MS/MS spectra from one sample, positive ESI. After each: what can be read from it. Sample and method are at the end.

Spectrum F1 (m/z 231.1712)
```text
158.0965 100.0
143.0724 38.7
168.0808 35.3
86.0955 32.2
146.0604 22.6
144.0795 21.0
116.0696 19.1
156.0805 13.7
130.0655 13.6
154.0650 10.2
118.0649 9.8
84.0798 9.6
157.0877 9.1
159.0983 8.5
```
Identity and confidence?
Tentative composition C11H23N2O3+. This scan alone may not settle the call. Much of the strong signal is not assigned to this ion. It comes off at 92 s.

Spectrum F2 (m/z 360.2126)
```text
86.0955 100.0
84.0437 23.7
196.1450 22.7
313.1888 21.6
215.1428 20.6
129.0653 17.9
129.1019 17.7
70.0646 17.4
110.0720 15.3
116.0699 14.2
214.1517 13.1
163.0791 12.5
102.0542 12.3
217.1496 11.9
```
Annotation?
C16H30N3O6+; most likely C16H29N3O6 as [M+H]+. No structure assigned. This scan alone may not settle the call. Estimated probability 0.81. It comes off at 92 s.
Structure candidates for C16H29N3O6 [M+H]+, most likely first: Leu-Glu-Val, CC(C)CC(N)C(=O)NC(CCC(=O)O)C(=O)NC(C(=O)O)C(C)C: 0.10; Ile-Glu-Val, CCC(C)C(N)C(=O)NC(CCC(=O)O)C(=O)NC(C(=O)O)C(C)C: 0.05; Leu-Leu-Asp, CC(C)CC(N)C(=O)NC(CC(C)C)C(=O)NC(CC(=O)O)C(=O)O: 0.03; something else: 0.82

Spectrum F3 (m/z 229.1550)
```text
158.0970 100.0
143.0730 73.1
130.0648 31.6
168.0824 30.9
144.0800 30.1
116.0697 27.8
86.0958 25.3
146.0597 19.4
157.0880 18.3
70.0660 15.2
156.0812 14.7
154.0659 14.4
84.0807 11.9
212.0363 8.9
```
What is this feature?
C11H21N2O3+; most likely C11H20N2O3 as [M+H]+. No structure assigned. This scan alone may not settle the call. Estimated probability 0.78. It comes off at 93 s.
Structure candidates for C11H20N2O3 [M+H]+, most likely first: Leucylproline, CC(C)CC(N)C(=O)N1CCCC1C(=O)O: 0.12; something else: 0.88

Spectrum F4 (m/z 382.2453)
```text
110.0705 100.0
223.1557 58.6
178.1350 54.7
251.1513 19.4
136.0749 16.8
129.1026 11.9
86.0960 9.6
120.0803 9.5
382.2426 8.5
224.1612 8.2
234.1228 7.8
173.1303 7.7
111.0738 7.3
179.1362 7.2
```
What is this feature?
Peaks explained: 223.1557 C11H19N4O+, 136.0749 C8H10NO+, 110.0705 C5H8N3+. [M+H]+ of C18H31N5O4; a weak lead is CCC(C)C(NC(=O)C(Cc1cnc[nH]1)NC(=O)C(N)CC(C)C)C(=O)O or something close to it. Estimated probability 0.52. It comes off at 109 s.

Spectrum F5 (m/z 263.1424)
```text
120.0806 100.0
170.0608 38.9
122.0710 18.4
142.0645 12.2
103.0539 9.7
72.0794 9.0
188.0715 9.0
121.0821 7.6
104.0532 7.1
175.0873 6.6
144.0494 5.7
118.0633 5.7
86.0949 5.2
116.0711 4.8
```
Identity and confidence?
Small ions: 103.0539 C8H7+. It comes off at 111 s.

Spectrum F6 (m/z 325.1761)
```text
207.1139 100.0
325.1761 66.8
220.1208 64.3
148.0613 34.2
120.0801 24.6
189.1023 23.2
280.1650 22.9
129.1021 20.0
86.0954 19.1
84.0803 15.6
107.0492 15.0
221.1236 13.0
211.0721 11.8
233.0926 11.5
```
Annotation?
Likely calcium adduct ion: CaC12H31NO6+. Estimated probability 0.54. It comes off at 116 s.

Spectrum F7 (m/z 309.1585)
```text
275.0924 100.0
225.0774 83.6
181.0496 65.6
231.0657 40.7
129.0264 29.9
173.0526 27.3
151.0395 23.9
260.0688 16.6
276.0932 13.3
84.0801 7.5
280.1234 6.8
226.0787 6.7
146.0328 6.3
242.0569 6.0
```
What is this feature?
Small ions: 84.0801 C5H10N+. It comes off at 117 s.

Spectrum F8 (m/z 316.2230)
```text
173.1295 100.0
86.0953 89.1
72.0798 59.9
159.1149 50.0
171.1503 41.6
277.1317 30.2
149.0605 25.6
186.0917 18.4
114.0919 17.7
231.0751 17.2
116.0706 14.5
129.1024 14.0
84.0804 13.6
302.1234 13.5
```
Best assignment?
Tentative composition C15H30N3O4+. This scan alone may not settle the call. It comes off at 117 s.

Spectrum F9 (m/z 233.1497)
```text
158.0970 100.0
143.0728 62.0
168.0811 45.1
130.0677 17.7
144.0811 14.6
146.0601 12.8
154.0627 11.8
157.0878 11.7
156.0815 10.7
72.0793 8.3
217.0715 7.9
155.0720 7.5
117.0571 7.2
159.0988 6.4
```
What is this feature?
No annotation. It comes off at 120 s.

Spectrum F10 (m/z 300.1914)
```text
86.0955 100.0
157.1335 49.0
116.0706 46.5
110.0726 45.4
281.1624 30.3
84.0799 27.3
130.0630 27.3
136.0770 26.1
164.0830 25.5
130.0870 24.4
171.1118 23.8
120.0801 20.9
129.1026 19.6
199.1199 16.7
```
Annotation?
Tentative composition C14H26N3O4+. This scan alone may not settle the call. Estimated probability 0.72. It comes off at 122 s.
Structure candidates for C14H25N3O4 [M+H]+, most likely first: Leu-Ala-Pro, CC(C)CC(N)C(=O)NC(C)C(=O)N1CCCC1C(=O)O: 0.14; Ala-Ile-Pro, CCC(C)C(NC(=O)C(C)N)C(=O)N1CCCC1C(=O)O: 0.09; Ile-Ala-Pro, CCC(C)C(N)C(=O)NC(C)C(=O)N1CCCC1C(=O)O: 0.07; Ala-Leu-Pro, CC(C)CC(NC(=O)C(C)N)C(=O)N1CCCC1C(=O)O: 0.06; something else: 0.64

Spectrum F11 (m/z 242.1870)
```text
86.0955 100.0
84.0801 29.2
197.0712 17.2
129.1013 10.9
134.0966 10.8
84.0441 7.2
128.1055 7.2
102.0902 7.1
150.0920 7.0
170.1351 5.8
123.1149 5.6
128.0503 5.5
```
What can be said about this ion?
Candidate ion formulas, none certain: C12H24N3O2+ (score 0.65, explains 74%). If C12H24N3O2+: fragment formulas: 134.0966 C9H12N+, 129.1013 C6H13N2O+, 86.0955 C5H12N+, 84.0801 C5H10N+. It comes off at 123 s.

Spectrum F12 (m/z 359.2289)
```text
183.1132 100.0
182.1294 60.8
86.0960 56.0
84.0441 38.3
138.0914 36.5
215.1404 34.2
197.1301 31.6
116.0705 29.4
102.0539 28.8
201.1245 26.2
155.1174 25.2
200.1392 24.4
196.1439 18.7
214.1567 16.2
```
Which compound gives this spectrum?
[M+H]+ of C16H30N4O5; a weak lead is Gln-Val-Leu, CC(C)CC(NC(=O)C(NC(=O)C(N)CCC(N)=O)C(C)C)C(=O)O or something close to it. Estimated probability 0.51. It comes off at 126 s.
Structure candidates for C16H30N4O5 [M+H]+, most likely first: Gln-Val-Leu, CC(C)CC(NC(=O)C(NC(=O)C(N)CCC(N)=O)C(C)C)C(=O)O: 0.28; Gln-Val-Ile, CCC(C)C(NC(=O)C(NC(=O)C(N)CCC(N)=O)C(C)C)C(=O)O: 0.08; something else: 0.64

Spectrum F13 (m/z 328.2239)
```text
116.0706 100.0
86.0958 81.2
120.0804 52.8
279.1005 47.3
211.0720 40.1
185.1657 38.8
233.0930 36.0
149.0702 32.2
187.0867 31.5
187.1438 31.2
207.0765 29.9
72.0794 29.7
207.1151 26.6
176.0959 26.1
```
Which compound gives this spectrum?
Assigned ions: 187.1438 C9H19N2O2+, 185.1657 C10H21N2O+, 149.0702 C8H9N2O+, 116.0706 C5H10NO2+, 86.0958 C5H12N+. C16H30N3O4+; most likely C16H29N3O4 as [M+H]+. No structure assigned. It comes off at 127 s.

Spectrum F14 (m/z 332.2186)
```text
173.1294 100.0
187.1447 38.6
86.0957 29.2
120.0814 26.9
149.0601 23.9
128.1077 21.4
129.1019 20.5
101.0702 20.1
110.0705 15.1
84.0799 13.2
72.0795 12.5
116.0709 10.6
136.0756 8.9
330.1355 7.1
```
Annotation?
The ion is C15H30N3O5+. Estimated probability 1.00. It comes off at 128 s.

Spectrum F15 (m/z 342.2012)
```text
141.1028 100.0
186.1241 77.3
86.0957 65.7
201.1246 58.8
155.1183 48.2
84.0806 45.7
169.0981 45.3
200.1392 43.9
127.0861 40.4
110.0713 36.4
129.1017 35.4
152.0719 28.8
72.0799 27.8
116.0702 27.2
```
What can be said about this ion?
Small ions: 155.1183 C8H15N2O+, 141.1028 C7H13N2O+, 116.0702 C5H10NO2+, 86.0957 C5H12N+, 84.0806 C5H10N+, 72.0799 C4H10N+. It comes off at 135 s.

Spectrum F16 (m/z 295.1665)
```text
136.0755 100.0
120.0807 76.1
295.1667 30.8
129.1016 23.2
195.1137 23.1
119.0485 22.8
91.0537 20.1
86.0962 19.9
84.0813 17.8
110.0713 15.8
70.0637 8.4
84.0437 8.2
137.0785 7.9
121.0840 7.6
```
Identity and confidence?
C15H23N2O4+; most likely C15H22N2O4 as [M+H]+. No structure assigned. This scan alone may not settle the call. Estimated probability 0.83. It comes off at 137 s.
Structure candidates for C15H22N2O4 [M+H]+, most likely first: 2-(6-aminohexanoylamino)-3-(4-hydroxyphenyl)propanoic acid, NCCCCCC(=O)NC(Cc1ccc(O)cc1)C(=O)O: 0.09; H-Tyr-Ile-OH, CCC(C)C(NC(=O)C(N)Cc1ccc(O)cc1)C(=O)O: 0.06; H-Leu-Tyr-OH, CC(C)CC(N)C(=O)NC(Cc1ccc(O)cc1)C(=O)O: 0.04; Ile-Tyr, CCC(C)C(N)C(=O)NC(Cc1ccc(O)cc1)C(=O)O: 0.03; something else: 0.78

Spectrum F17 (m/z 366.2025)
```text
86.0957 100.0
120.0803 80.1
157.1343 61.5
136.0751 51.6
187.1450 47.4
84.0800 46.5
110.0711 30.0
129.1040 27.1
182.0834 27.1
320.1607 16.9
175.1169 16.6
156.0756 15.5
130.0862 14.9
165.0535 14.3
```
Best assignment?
Neutral losses: C2H6O to 320.1607. Main product ions: 157.1343 C8H17N2O+, 136.0751 C8H10NO+, 86.0957 C5H12N+. [M+H]+ of C18H27N3O5; a weak lead is Ala-Leu-Tyr, CC(C)CC(NC(=O)C(C)N)C(=O)NC(Cc1ccc(O)cc1)C(=O)O or something close to it. Estimated probability 0.50. It comes off at 140 s.
Structure candidates for C18H27N3O5 [M+H]+, most likely first: Ala-Leu-Tyr, CC(C)CC(NC(=O)C(C)N)C(=O)NC(Cc1ccc(O)cc1)C(=O)O: 0.06; Leu-Ala-Tyr, CC(C)CC(N)C(=O)NC(C)C(=O)NC(Cc1ccc(O)cc1)C(=O)O: 0.06; Ile-Ala-Tyr, CCC(C)C(N)C(=O)NC(C)C(=O)NC(Cc1ccc(O)cc1)C(=O)O: 0.05; Ala-Ile-Tyr, CCC(C)C(NC(=O)C(C)N)C(=O)NC(Cc1ccc(O)cc1)C(=O)O: 0.04; something else: 0.79

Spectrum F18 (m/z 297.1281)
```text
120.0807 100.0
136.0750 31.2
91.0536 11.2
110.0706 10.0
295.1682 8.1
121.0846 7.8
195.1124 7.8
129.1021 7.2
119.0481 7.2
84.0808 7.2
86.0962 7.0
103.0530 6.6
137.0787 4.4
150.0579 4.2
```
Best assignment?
Fragment formulas: 195.1124 C10H15N2O2+, 136.0750 C8H10NO+, 129.1021 C6H13N2O+, 91.0536 C7H7+. [M+H]+ of C14H20N2O3S; a weak lead is H-Phe-Met-OH, CSCCC(NC(=O)C(N)Cc1ccccc1)C(=O)O or something close to it. Likely class: Carboxylic acids and derivatives. Estimated probability 0.68. It comes off at 140 s.
Structure candidates for C14H20N2O3S [M+H]+, most likely first: H-Phe-Met-OH, CSCCC(NC(=O)C(N)Cc1ccccc1)C(=O)O: 0.68; something else: 0.32

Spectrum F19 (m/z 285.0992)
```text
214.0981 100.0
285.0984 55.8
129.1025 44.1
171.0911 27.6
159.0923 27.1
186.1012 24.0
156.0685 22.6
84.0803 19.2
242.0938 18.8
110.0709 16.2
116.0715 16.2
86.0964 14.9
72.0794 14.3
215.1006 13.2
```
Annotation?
Peaks explained: 214.0981 C12H12N3O+, 186.1012 C11H12N3+, 171.0911 C11H11N2+, 159.0923 C10H11N2+, 110.0709 C5H8N3+. Tentative composition C14H13N4O3+. Estimated probability 0.54. It comes off at 140 s.

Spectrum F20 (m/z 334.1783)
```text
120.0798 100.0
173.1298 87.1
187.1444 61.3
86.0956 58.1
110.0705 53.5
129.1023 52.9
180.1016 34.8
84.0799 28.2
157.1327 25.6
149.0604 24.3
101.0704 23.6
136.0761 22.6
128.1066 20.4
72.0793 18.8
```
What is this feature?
C14H28N3O4S+; most likely C14H27N3O4S as [M+H]+. No structure assigned. This scan alone may not settle the call. Estimated probability 0.72. It comes off at 141 s.

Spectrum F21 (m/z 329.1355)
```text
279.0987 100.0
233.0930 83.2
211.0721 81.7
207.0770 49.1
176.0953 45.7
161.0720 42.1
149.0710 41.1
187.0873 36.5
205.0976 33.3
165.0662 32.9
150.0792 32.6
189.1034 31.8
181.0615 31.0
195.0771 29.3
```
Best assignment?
Likely calcium adduct ion: CaC10H27NO8+. Estimated probability 0.52. It comes off at 141 s.

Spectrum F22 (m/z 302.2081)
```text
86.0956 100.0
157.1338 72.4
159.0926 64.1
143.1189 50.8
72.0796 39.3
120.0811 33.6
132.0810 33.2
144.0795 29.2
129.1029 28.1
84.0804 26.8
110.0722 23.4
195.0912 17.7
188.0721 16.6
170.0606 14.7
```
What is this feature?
Fragments: 157.1338 C8H17N2O+, 86.0956 C5H12N+, 72.0796 C4H10N+. Tentative composition C14H28N3O4+. Estimated probability 0.55. It comes off at 142 s.
Structure candidates for C14H27N3O4 [M+H]+, most likely first: Leu-Ala-Val, CC(C)CC(N)C(=O)NC(C)C(=O)NC(C(=O)O)C(C)C: 0.05; Ala-Leu-Val, CC(C)CC(NC(=O)C(C)N)C(=O)NC(C(=O)O)C(C)C: 0.05; Ala-Ile-Val, CCC(C)C(NC(=O)C(C)N)C(=O)NC(C(=O)O)C(C)C: 0.05; Ala-Val-Ile, CCC(C)C(NC(=O)C(NC(=O)C(C)N)C(C)C)C(=O)O: 0.05; something else: 0.80

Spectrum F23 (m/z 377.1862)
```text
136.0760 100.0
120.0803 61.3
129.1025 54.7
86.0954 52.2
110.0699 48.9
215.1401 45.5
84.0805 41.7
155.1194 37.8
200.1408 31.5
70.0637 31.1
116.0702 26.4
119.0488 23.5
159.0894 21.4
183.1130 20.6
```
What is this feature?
Small ions: 136.0760 C8H10NO+, 129.1025 C6H13N2O+, 116.0702 C5H10NO2+, 86.0954 C5H12N+, 84.0805 C5H10N+. It comes off at 142 s.

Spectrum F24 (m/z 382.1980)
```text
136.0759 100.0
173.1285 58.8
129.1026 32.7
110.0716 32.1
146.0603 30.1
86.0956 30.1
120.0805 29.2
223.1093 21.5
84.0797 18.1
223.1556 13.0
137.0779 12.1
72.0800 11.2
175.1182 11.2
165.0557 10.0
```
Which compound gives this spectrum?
[M+H]+ of C18H27N3O6; a weak lead is Leu-Tyr-Ser, CC(C)CC(N)C(=O)NC(Cc1ccc(O)cc1)C(=O)NC(CO)C(=O)O or something close to it. Estimated probability 0.51. It comes off at 146 s.

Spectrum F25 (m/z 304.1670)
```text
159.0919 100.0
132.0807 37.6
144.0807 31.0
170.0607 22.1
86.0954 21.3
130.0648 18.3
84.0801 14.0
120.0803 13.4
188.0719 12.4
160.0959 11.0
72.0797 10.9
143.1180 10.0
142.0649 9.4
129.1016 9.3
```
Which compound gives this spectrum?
Likely tryptophylvaline, CC(C)C(NC(=O)C(N)Cc1c[nH]c2ccccc12)C(=O)O or a close isomer (C16H21N3O3, [M+H]+). Likely class: Carboxylic acids and derivatives. Estimated probability 0.72. It comes off at 149 s.
Structure candidates for C16H21N3O3 [M+H]+, most likely first: tryptophylvaline, CC(C)C(NC(=O)C(N)Cc1c[nH]c2ccccc12)C(=O)O: 0.72; something else: 0.28

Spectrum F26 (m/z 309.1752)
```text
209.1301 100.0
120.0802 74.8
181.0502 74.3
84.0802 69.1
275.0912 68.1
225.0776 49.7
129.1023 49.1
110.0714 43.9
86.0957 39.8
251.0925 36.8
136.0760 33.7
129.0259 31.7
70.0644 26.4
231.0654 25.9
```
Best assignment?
Small ions: 136.0760 C8H10NO+, 86.0957 C5H12N+, 84.0802 C5H10N+, 70.0644 C4H8N+. It comes off at 150 s.

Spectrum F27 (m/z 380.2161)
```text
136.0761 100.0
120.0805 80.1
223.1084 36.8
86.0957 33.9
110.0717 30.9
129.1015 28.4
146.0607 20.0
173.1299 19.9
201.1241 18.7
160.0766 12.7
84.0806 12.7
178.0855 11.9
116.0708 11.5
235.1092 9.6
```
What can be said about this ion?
[M+H]+ of C19H29N3O5; a weak lead is Leu-Thr-Phe, CC(C)CC(N)C(=O)NC(C(=O)NC(Cc1ccccc1)C(=O)O)C(C)O or something close to it. Estimated probability 0.50. It comes off at 150 s.

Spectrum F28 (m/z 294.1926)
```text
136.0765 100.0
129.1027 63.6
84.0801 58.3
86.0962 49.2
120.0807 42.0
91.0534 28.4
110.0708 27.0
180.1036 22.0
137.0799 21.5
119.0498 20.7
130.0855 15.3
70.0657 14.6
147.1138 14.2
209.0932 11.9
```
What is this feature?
Small ions: 129.1027 C6H13N2O+, 110.0708 C5H8N3+, 91.0534 C7H7+, 86.0962 C5H12N+, 84.0801 C5H10N+, 70.0657 C4H8N+. It comes off at 153 s.

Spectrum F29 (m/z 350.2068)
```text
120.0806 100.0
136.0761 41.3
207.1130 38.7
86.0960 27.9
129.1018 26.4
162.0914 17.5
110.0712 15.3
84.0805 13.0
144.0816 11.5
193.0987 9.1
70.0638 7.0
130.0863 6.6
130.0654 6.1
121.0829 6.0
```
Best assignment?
Main product ions: 207.1130 C11H15N2O2+, 136.0761 C8H10NO+, 86.0960 C5H12N+. Tentative composition C18H28N3O4+. Estimated probability 0.61. It comes off at 153 s.

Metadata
Organism: Homo sapiens
Acquired on: maXis
Preparation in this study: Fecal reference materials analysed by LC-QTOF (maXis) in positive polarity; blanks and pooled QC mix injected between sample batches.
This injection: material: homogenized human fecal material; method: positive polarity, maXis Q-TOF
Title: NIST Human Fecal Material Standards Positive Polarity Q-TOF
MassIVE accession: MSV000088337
